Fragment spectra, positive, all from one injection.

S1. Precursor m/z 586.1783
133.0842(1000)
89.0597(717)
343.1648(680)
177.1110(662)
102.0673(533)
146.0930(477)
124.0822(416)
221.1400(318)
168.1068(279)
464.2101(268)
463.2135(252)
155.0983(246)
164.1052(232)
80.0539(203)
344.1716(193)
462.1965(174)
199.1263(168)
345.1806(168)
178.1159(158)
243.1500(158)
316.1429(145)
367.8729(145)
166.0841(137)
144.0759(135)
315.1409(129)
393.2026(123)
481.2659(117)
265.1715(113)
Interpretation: Low-mass fragments fit 144.0759 C5H10N3O2+, 89.0597 C4H9O2+. Formula: undetermined. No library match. RT = 4.3 min

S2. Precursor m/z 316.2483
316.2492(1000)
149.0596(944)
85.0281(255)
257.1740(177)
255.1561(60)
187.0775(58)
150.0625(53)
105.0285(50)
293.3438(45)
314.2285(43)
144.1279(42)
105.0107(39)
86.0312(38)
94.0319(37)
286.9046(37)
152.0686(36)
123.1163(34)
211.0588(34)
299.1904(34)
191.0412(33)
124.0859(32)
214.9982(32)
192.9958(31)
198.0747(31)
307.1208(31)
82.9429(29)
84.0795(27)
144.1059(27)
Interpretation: Ion formula probably C17H34NO4+. Likely class: Fatty Acyls. RT = 4.3 min.
Annotated peaks: m/z 316.2492 precursor; m/z 257.1740 C14H25O4+; m/z 149.0596 C9H9O2+; m/z 85.0281 C4H5O2+

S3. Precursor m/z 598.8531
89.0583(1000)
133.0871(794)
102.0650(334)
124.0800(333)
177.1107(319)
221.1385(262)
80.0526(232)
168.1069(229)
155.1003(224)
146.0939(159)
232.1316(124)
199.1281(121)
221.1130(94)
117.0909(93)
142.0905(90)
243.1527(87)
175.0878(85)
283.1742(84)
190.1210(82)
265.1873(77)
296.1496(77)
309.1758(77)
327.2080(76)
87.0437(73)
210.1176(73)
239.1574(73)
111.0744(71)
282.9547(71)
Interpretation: Low-mass fragments fit 102.0650 C3H8N3O+, 87.0437 C4H7O2+. Formula: undetermined. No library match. RT = 4.3 min

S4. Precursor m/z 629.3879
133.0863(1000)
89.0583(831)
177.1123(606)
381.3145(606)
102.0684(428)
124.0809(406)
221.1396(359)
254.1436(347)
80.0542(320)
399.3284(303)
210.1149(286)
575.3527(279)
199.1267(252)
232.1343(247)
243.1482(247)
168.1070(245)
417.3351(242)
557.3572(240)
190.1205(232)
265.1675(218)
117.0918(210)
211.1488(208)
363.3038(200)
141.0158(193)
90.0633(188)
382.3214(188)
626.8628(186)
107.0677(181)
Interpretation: Ion formula probably C33H57O11+. This scan alone may not settle the call. RT = 4.3 min

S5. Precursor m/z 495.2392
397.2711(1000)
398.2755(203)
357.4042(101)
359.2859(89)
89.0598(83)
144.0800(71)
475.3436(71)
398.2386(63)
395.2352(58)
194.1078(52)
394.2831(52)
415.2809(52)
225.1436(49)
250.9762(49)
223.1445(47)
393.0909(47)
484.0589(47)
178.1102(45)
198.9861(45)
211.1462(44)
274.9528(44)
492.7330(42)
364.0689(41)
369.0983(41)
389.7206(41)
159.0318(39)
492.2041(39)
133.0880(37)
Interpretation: Ion C24H40NaO7S+, likely [M+Na]+ of C24H40O7S; structure open. Likely class: Steroids and steroid derivatives. RT = 4.4 min.
Candidates for C24H40O7S [M+Na]+, with the chance of each: CC(CCC(=O)O)C1CCC2C3CCC4CC(OS(=O)(=O)O)CCC4(C)C3CC(O)C12C: 0.23; deoxycholic acid 12-sulfate, CC(CCC(=O)O)C1CCC2C3CCC4CC(O)CCC4(C)C3CC(OS(=O)(=O)O)C12C: 0.06; Chenodeoxycholic acid sulfate, CC(CCC(=O)O)C1CCC2C3C(OS(=O)(=O)O)CC4CC(O)CCC4(C)C3CCC12C: 0.05; other: 0.66
Annotated peaks: m/z 415.2809 C24H40NaO4+; m/z 397.2711 C24H38NaO3+; m/z 369.0983 C15H22NaO7S+

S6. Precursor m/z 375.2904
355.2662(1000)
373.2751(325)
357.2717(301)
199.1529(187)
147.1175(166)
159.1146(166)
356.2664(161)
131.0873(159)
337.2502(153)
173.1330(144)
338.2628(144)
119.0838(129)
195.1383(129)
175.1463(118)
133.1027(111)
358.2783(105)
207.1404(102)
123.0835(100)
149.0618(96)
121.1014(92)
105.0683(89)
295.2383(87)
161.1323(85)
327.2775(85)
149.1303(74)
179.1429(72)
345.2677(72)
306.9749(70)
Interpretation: Composition C24H39O3+; not identified further. RT = 4.4 min

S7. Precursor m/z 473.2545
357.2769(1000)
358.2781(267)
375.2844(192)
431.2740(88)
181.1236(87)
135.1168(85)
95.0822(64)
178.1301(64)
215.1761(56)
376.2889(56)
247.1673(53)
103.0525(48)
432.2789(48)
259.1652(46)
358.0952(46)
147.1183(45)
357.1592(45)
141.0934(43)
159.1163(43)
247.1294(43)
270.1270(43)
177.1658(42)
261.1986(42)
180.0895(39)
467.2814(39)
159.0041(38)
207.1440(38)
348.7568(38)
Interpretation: Ion formula probably C24H41O7S+. Some main peaks are unassigned, so the spectrum may be mixed. RT = 4.4 min

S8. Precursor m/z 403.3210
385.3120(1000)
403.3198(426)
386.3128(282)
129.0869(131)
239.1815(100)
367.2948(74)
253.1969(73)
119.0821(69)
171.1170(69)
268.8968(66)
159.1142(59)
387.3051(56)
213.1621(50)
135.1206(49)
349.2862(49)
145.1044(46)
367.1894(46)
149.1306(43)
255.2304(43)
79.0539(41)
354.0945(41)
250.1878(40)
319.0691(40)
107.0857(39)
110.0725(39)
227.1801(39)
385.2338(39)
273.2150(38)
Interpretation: Composition C26H43O3+; not identified further. This scan alone may not settle the call. RT = 4.4 min.
Annotated peaks: m/z 403.3198 precursor; m/z 385.3120 C26H41O2+; m/z 255.2304 C16H31O2+; m/z 171.1170 C13H15+; m/z 79.0539 C6H7+

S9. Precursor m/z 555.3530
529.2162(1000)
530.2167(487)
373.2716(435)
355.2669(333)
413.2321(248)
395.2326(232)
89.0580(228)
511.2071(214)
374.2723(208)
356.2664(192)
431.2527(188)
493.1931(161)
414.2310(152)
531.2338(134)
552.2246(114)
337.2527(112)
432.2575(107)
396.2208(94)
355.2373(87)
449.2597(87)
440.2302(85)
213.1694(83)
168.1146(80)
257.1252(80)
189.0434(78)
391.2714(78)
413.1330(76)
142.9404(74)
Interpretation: Ion formula probably C30H51O9+. This scan alone may not settle the call. Some main peaks are unassigned, so the spectrum may be mixed. RT = 4.5 min

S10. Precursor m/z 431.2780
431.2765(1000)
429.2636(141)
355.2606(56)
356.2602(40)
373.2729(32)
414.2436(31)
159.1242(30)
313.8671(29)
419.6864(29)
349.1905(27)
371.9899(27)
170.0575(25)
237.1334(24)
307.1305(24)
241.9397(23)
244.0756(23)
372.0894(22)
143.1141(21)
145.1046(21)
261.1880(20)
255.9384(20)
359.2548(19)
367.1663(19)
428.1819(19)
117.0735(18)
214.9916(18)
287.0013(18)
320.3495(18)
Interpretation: Ion formula probably C24H40NaO5+. This scan alone may not settle the call. RT = 4.5 min

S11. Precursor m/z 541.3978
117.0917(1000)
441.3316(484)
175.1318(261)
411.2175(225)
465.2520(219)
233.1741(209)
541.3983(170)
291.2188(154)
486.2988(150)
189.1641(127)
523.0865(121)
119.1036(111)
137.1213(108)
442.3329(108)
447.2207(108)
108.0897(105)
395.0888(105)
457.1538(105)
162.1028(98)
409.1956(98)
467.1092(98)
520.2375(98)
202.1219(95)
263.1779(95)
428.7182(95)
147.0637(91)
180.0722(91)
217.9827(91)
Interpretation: Composition C27H57O10+; not identified further. This scan alone may not settle the call. RT = 4.6 min

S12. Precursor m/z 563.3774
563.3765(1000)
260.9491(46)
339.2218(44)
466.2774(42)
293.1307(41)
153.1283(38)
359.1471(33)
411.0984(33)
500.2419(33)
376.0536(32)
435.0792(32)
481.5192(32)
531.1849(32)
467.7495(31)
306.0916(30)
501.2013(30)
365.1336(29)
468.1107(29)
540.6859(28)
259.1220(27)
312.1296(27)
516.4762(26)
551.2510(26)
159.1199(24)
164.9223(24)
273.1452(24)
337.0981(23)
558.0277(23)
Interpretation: Ion formula probably C27H56NaO10+. This ion alone may not settle the call. RT = 4.6 min

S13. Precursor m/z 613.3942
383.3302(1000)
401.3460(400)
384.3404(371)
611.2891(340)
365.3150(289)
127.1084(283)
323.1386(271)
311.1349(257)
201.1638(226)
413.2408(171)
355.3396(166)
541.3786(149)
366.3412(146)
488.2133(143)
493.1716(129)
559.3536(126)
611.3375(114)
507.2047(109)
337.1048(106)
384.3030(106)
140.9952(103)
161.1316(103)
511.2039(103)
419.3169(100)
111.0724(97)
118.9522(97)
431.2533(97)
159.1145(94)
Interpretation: Ion formula probably C33H57O10+. RT = 4.6 min

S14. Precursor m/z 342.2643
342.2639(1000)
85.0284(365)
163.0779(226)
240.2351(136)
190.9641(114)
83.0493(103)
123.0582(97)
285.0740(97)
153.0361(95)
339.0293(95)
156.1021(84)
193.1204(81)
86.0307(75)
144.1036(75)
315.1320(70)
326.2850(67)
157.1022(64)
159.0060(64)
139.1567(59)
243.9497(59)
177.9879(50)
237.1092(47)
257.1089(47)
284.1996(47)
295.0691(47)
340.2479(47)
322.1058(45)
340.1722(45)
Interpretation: Ion formula probably C19H36NO4+. RT = 4.7 min

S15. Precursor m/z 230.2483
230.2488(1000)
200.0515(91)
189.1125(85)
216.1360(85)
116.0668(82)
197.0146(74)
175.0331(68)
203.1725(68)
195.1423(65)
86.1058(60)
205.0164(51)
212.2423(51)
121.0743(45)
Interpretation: Ion formula probably C14H32NO+. RT = 4.7 min

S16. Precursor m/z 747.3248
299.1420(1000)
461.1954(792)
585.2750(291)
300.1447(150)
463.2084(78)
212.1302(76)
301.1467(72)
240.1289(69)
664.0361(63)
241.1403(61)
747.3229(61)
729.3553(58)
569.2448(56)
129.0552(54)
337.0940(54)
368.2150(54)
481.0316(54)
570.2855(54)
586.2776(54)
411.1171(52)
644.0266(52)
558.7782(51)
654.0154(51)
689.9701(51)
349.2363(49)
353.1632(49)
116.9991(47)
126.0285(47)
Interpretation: Ion formula probably C39H47N4O11+. This scan alone may not settle the call. RT = 4.8 min.
Candidates for C39H46N4O11 [M+H]+, with the chance of each: C=CC1=C(C)C(=Cc2[nH]c(Cc3[nH]c(C=C4NC(=O)C(C)=C4C=C)c(C)c3CCC(=O)OCC3OC(O)C(O)C(O)C3O)c(CCC(=O)O)c2C)NC1=O: 0.25; C=CC1=C(C)C(=Cc2[nH]c(Cc3[nH]c(C=C4NC(=O)C(C)=C4C=C)c(C)c3CCC(=O)O)c(CCC(=O)OC3OC(CO)C(O)C(O)C3O)c2C)NC1=O: 0.13; other: 0.62
Annotated peaks: m/z 747.3229 precursor; m/z 299.1420 C22H19O+; m/z 241.1403 C8H21N2O6+; m/z 129.0552 C6H9O3+

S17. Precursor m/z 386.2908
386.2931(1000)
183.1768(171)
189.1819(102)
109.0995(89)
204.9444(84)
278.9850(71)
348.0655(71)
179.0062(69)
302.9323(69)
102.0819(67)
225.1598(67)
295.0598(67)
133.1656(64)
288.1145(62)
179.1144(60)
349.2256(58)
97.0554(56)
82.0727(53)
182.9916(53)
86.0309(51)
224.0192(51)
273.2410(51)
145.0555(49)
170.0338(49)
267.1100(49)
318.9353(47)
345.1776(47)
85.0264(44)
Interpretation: Ion formula probably C21H40NO5+. This scan alone may not settle the call. RT = 4.8 min

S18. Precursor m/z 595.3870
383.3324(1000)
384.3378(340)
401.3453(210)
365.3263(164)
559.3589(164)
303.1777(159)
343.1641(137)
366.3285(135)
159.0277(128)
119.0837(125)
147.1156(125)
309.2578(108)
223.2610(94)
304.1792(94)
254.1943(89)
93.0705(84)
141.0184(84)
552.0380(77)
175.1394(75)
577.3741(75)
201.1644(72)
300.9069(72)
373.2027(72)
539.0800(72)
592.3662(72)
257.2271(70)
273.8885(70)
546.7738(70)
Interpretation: Ion formula probably C33H55O9+. Likely class: Steroids and steroid derivatives. RT = 4.8 min.
Annotated peaks: m/z 577.3741 C33H53O8+; m/z 559.3589 C33H51O7+; m/z 383.3324 C27H43O+; m/z 309.2578 C23H33+; m/z 257.2271 C19H29+; m/z 201.1644 C15H21+; m/z 159.0277 C6H7O5+; m/z 147.1156 C11H15+; m/z 141.0184 C6H5O4+; m/z 93.0705 C7H9+

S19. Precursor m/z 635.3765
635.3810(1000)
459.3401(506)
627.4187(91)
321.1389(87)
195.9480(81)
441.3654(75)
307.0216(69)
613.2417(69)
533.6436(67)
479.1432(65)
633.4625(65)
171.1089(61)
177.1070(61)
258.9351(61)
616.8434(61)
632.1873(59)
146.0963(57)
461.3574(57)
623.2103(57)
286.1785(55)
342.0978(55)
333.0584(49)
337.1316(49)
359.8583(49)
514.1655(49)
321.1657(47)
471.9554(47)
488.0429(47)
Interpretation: Ion formula probably C33H56NaO10+. RT = 4.8 min

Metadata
Sample origin: Homo sapiens
Acquired on: impact
Material: feces
Clinical group: healthy
Extract: ethanol-water (9:1)
Time: day 2
Method: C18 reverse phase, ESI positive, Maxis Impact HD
Title: Malawi Legume Study
